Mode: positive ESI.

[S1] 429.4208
strong (>30%): 140.1434 [C9H18N+]
medium (5-30%): 290.2843 [C20H36N+] 429.4202 [precursor]
weak (<5%): 93.0700 95.0493 95.0855 98.0964 99.0441 107.0855 109.0648 123.0805 135.0803 149.0962
Result: Likely formula C29H52N2 ([M+H]+, ion C29H53N2+). Estimated probability 0.81. Retention 8.3 min.

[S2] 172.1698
strong (>30%): 172.1695 [precursor]
medium (5-30%): 116.1070 [C6H14NO+ (C4H8 lost)] 130.1590 [C8H20N+ (C2H2O lost)]
Result: Likely formula C10H21NO ([M+H]+, ion C10H22NO+). Estimated probability 0.99. Retention 8.4 min.
Ranked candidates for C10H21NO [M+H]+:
  N,N-Dibutylacetamide, CCCCN(CCCC)C(C)=O, p=39%
  other, p=61%

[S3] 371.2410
strong (>30%): 371.2404 [precursor]
medium (5-30%): 329.1936 [C15H30NaO6+ (C3H6 lost)]
weak (<5%): 81.0701 [C6H9+] 83.0493 [C5H7O+] 83.0857 [C6H11+] 93.0700 [C7H9+] 95.0855 [C7H11+] 99.0441 [C5H7O2+] 109.0648 [C7H9O+] 111.0805 [C7H11O+] 115.0390 [C5H7O3+] 123.0805 135.0207 335.1833
Result: Likely formula C18H36O6 ([M+Na]+, ion C18H36NaO6+). Another ion of the same compound would help confirm this. Estimated probability 0.70. Retention 8.4 min.

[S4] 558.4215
strong (>30%): 117.0910 [C6H13O2+] 175.1328 [C9H19O3+]
medium (5-30%): 109.0649 [C7H9O+] 115.0753 [C6H11O2+] 233.1746 [C12H25O4+]
weak (<5%): 85.0648 95.0492 [C6H7O+] 97.0648 99.0440 [C5H7O2+] 99.0805 [C6H11O+] 101.0961 [C6H13O+] 111.0804 [C7H11O+] 153.0909 183.1015 [C10H15O3+]
Result: Tentatively PPG (9), CC(O)COC(C)COC(C)COC(C)COC(C)COC(C)COC(C)COC(C)COC(C)CO (C27H56O10, [M+NH4]+). Estimated probability 0.64. Retention 8.5 min.
Ranked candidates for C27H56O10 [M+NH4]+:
  PPG (9), CC(O)COC(C)COC(C)COC(C)COC(C)COC(C)COC(C)COC(C)COC(C)CO, p=64%
  other, p=36%

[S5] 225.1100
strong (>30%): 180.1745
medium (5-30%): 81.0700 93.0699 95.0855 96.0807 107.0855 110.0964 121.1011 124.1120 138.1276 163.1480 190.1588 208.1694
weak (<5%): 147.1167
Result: Likely formula C10H18O4 ([M+Na]+, ion C10H18NaO4+). Much of the strong signal is not assigned to this ion. Retention 8.2 min.

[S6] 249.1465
strong (>30%): 249.1465 [precursor]
medium (5-30%): 93.0699 [C7H9+] 99.0441 [C5H7O2+] 109.0648 [C7H9O+] 121.0648 [C8H9O+] 133.1012 135.0804 173.0962 175.1118 [C12H15O+ (CH7NaO2 lost)] 189.0910 189.1274 [C13H17O+ (H5NaO2 lost)] 193.1223 [C12H17O2+ (CH5NaO lost)] 231.1380
weak (<5%): 145.1012 [C11H13+]
Result: Likely formula C13H22O3 ([M+Na]+, ion C13H22NaO3+). Another ion of the same compound would help confirm this. Estimated probability 0.82. Retention 8.2 min.

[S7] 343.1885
strong (>30%): 83.0857 [C6H11+] 98.9842 [H4O4P+] 101.0962 [C6H13O+] 124.9998 [C2H6O4P+] 143.0104 [C2H8O5P+] 199.0730 [C6H16O5P+] 243.0994 [C8H20O6P+] 343.1911 [precursor]
medium (5-30%): 95.0856 [C7H11+] 99.0441 [C5H7O2+] 109.0649 [C7H9O+] 111.0805 [C7H11O+] 123.0804 268.1625
Result: [M+H]+ of C14H31O7P; a weak lead is bis(2-butoxyethyl) 2-hydroxyethyl phosphate, CCCCOCCOP(=O)(OCCO)OCCOCCCC or something close to it. This scan alone may not settle the call. Estimated probability 0.50. Retention 8.2 min.
Ranked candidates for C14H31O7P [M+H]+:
  bis(2-butoxyethyl) 2-hydroxyethyl phosphate, CCCCOCCOP(=O)(OCCO)OCCOCCCC, p=19%
  other, p=81%

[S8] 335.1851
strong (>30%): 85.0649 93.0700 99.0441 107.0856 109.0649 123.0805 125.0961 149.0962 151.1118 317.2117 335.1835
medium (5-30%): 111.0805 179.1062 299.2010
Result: Low-mass fragments fit 151.1118 C10H15O+, 111.0805 C7H11O+, 109.0649 C7H9O+, 107.0856 C8H11+, 99.0441 C5H7O2+, 93.0700 C7H9+, 85.0649 C5H9O+. Retention 8.3 min.

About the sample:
Source given for the study: environmental samples
Acquired on: Q Exactive
Study design: Non-targeted metabolomics of dissolved organic matter extracted from seawater of a Patagonian fjord. Samples were taken at several stations and depths.
Preparation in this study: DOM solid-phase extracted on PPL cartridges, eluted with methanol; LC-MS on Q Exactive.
Run details: extract: PPL solid-phase extraction, methanol; setting: water depth 10 m; material: seawater dissolved organic matter (PPL extract)
Project: DOM - Patagonia Fjord
